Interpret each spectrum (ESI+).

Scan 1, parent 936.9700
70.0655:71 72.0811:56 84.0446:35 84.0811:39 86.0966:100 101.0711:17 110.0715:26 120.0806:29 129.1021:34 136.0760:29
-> Fragments with one fitting formula: 136.0760 C8H10NO+, 120.0806 C8H10N+, 110.0715 C5H8N3+, 101.0711 C4H9N2O+, 86.0966 C5H12N+, 84.0811 C5H10N+, 84.0446 C4H6NO+, 72.0811 C4H10N+, 70.0655 C4H8N+. No confident formula. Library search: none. Elutes at 279 s.

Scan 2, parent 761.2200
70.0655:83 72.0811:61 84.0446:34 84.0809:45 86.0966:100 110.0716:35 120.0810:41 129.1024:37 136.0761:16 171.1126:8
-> Fragments with one fitting formula: 136.0761 C8H10NO+, 129.1024 C6H13N2O+, 120.0810 C8H10N+, 110.0716 C5H8N3+, 86.0966 C5H12N+, 84.0809 C5H10N+, 84.0446 C4H6NO+, 72.0811 C4H10N+, 70.0655 C4H8N+. No confident formula. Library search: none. Elutes at 274 s.

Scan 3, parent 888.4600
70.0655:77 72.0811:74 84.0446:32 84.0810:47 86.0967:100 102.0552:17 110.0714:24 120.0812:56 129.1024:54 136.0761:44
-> Fragments with one fitting formula: 136.0761 C8H10NO+, 129.1024 C6H13N2O+, 120.0812 C8H10N+, 110.0714 C5H8N3+, 102.0552 C4H8NO2+, 86.0967 C5H12N+, 84.0810 C5H10N+, 84.0446 C4H6NO+, 72.0811 C4H10N+, 70.0655 C4H8N+. No confident formula. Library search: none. Elutes at 261 s.

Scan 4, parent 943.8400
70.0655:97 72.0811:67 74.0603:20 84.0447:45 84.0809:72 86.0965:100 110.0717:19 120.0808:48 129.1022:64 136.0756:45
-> Fragments with one fitting formula: 129.1022 C6H13N2O+, 120.0808 C8H10N+, 86.0965 C5H12N+, 84.0809 C5H10N+, 84.0447 C4H6NO+, 74.0603 C3H8NO+, 72.0811 C4H10N+, 70.0655 C4H8N+. No confident formula. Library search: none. Elutes at 260 s.

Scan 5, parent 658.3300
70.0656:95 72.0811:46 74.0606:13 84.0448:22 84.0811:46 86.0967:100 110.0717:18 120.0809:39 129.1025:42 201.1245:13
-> Fragments with one fitting formula: 129.1025 C6H13N2O+, 120.0809 C8H10N+, 86.0967 C5H12N+, 84.0811 C5H10N+, 84.0448 C4H6NO+, 74.0606 C3H8NO+, 72.0811 C4H10N+, 70.0656 C4H8N+. No confident formula. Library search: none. Elutes at 219 s.

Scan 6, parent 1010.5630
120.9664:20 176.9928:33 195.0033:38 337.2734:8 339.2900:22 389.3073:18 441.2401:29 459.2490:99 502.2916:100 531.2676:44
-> No confident formula. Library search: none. Elutes at 381 s.

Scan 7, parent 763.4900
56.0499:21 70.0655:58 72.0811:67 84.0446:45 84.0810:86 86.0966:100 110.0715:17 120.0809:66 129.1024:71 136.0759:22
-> Fragments with one fitting formula: 136.0759 C8H10NO+, 129.1024 C6H13N2O+, 120.0809 C8H10N+, 110.0715 C5H8N3+, 86.0966 C5H12N+, 84.0810 C5H10N+, 84.0446 C4H6NO+, 72.0811 C4H10N+, 70.0655 C4H8N+, 56.0499 C3H6N+. No confident formula. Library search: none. Elutes at 240 s.

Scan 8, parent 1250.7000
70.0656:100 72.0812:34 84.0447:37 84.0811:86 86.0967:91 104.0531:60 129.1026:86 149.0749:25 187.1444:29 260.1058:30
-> Fragments with one fitting formula: 129.1026 C6H13N2O+, 86.0967 C5H12N+, 84.0811 C5H10N+, 84.0447 C4H6NO+, 72.0812 C4H10N+, 70.0656 C4H8N+. No confident formula. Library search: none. Elutes at 226 s.

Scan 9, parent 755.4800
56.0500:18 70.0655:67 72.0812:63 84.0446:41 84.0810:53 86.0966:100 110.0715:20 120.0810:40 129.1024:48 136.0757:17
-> Fragments with one fitting formula: 136.0757 C8H10NO+, 129.1024 C6H13N2O+, 120.0810 C8H10N+, 110.0715 C5H8N3+, 86.0966 C5H12N+, 84.0810 C5H10N+, 84.0446 C4H6NO+, 72.0812 C4H10N+, 70.0655 C4H8N+, 56.0500 C3H6N+. Formula candidates: C38H67N4O11+, score 0.15. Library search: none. Elutes at 290 s.

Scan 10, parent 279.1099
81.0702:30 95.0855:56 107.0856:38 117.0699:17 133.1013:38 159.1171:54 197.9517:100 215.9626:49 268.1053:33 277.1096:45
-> Fragments with one fitting formula: 159.1171 C12H15+, 133.1013 C10H13+, 117.0699 C9H9+, 107.0856 C8H11+, 95.0855 C7H11+, 81.0702 C6H9+. No confident formula. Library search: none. Elutes at 253 s.

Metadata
Organism: Mus musculus
Mass spectrometer: Q Exactive
Method: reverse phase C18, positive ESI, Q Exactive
Extract: methanol-water (1:1)
Material: duodenum
Title: ABX 3D Mouse Plates 1-16
